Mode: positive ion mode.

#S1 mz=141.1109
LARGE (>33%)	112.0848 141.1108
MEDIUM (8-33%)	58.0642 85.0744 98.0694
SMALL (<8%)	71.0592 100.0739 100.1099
Fragments with one fitting formula: 71.0592 C3H7N2+, 58.0642 C3H8N+. Observed at 567 s.

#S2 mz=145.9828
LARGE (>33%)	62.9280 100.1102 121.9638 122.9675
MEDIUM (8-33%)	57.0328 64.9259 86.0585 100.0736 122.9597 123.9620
No confident match or formula. Observed at 568 s.

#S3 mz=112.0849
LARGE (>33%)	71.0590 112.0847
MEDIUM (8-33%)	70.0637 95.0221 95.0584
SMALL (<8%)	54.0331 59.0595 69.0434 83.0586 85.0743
Neutral losses: NH3 to 95.0584, HCN to 85.0743. Fragments with one fitting formula: 71.0590 C3H7N2+, 70.0637 C4H8N+, 69.0434 C3H5N2+, 59.0595 C2H7N2+, 54.0331 C3H4N+. Observed at 570 s.

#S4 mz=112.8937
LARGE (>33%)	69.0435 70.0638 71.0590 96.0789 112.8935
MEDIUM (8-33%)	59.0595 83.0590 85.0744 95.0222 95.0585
Unknown. Observed at 588 s.

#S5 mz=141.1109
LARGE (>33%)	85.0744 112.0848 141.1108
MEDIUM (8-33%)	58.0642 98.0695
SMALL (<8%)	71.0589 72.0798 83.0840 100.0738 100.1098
Fragments with one fitting formula: 71.0589 C3H7N2+, 58.0642 C3H8N+. Observed at 589 s.

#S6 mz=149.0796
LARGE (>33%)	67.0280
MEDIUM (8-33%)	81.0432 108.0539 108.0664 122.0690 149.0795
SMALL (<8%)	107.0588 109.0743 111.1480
Neutral losses: HCN to 122.0690. Fragments with one fitting formula: 67.0280 C3H3N2+. Observed at 590 s.

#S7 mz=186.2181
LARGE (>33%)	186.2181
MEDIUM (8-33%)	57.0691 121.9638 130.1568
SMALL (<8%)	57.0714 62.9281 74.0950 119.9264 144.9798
No confident match or formula. Observed at 591 s.

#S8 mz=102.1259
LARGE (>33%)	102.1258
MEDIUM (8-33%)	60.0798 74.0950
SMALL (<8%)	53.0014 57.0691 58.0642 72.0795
Neutral losses: C2H4 to 74.0950. Fragments with one fitting formula: 74.0950 C4H12N+, 60.0798 C3H10N+, 58.0642 C3H8N+, 57.0691 C4H9+. Observed at 592 s.

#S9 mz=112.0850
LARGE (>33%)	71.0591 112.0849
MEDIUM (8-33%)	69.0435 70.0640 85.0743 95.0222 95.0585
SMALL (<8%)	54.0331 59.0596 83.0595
Neutral losses: NH3 to 95.0585, HCN to 85.0743. Fragments with one fitting formula: 83.0595 C4H7N2+, 71.0591 C3H7N2+, 70.0640 C4H8N+, 69.0435 C3H5N2+, 59.0596 C2H7N2+, 54.0331 C3H4N+. Observed at 599 s.

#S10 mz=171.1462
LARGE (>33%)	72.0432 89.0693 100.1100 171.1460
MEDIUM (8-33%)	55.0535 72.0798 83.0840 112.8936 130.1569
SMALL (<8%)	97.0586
Fragments with one fitting formula: 89.0693 C3H9N2O+, 83.0840 C6H11+, 72.0432 C3H6NO+. Observed at 599 s.

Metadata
Species: Mus musculus
Instrument: Q Exactive
Sample: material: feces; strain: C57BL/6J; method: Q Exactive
Title: Hyperglycemic Gut Antibiotic Resilience
Accession: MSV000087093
